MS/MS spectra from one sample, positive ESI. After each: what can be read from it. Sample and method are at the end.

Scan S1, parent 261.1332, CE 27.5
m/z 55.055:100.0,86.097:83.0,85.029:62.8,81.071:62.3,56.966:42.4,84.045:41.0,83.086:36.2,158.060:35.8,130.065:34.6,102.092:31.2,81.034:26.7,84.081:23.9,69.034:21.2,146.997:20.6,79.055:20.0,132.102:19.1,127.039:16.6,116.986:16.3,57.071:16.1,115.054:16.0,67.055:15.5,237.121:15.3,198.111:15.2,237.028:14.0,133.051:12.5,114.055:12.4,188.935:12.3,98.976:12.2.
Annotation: Neutral losses: C6H12O6 to 81.071. Small ions: 133.051 C6H5N4+, 132.102 C6H14NO2+, 130.065 C9H8N+, 127.039 C6H7O3+, 114.055 C5H8NO2+, 86.097 C5H12N+, 85.029 C4H5O2+, 84.081 C5H10N+, 84.045 C4H6NO+, 83.086 C6H11+, 81.034 C5H5O+, 79.055 C6H7+, 69.034 C4H5O+. Often a marker: 130.065 (indole methylene), 86.097 (leucine or isoleucine immonium), 84.081 (lysine or pipecolate immonium); isomers are possible.

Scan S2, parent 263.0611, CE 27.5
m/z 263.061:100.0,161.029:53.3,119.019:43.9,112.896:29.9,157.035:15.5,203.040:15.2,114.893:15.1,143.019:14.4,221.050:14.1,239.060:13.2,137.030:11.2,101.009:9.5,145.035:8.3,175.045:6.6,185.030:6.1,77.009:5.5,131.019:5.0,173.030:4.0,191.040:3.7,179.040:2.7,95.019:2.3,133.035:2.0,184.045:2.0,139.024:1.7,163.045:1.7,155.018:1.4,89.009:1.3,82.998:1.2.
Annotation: Neutral losses: C2H2O to 221.050, C2H4O2 to 203.040, C6H10O5 to 101.009.

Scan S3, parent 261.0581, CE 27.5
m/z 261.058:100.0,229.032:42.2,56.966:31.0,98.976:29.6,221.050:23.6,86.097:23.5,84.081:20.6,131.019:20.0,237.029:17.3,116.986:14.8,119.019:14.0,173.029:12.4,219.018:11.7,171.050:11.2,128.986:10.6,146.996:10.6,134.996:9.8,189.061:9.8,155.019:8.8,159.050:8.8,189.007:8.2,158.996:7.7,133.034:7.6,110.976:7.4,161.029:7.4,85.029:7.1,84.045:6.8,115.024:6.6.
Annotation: Neutral losses: CH4O to 229.032. Small ions: 85.029 C4H5O2+, 84.045 C4H6NO+. Often a marker: 84.045 (glutamate or glutamine fragment); isomers are possible.

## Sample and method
Study organism: Morus alba
Acquired on: Q Exactive
Study: Reference metabolome of Morus alba, several tissues, redundant spectra removed
